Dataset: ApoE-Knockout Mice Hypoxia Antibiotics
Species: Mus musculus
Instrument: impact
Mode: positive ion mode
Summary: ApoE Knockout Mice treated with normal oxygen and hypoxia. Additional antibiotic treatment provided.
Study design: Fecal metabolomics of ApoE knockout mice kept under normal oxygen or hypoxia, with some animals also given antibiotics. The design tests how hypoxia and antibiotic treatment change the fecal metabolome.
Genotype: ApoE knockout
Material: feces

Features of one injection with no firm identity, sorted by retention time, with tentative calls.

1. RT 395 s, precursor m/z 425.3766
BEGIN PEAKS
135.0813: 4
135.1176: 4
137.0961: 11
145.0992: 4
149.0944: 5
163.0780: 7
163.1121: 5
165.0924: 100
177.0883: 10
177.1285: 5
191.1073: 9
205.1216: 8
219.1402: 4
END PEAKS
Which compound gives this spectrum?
Tentative composition C30H49O+. A better scan would help confirm this. Much of the strong signal is not assigned to this ion.

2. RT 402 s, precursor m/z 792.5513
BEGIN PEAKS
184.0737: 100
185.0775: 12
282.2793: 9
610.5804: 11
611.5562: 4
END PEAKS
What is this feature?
Tentative composition C45H79NO8P+. Class: Glycerophospholipids. (p = 0.89).
Peak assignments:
- 282.2793 = C18H36NO+
- 184.0737 = C5H15NO4P+

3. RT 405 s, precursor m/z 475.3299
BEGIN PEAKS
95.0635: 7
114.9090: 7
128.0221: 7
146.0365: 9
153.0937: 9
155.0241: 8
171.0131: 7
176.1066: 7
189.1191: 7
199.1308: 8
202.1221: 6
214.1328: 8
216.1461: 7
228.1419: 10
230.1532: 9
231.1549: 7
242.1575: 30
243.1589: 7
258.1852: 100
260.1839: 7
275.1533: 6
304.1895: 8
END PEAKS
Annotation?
Tentative composition C31H43N2O2+. A better scan would help confirm this. (p = 0.65).
Peak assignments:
- 275.1533 = C19H19N2+
- 258.1852 = C17H24NO+
- 230.1532 = C15H20NO+
- 202.1221 = C13H16NO+
- 176.1066 = C11H14NO+
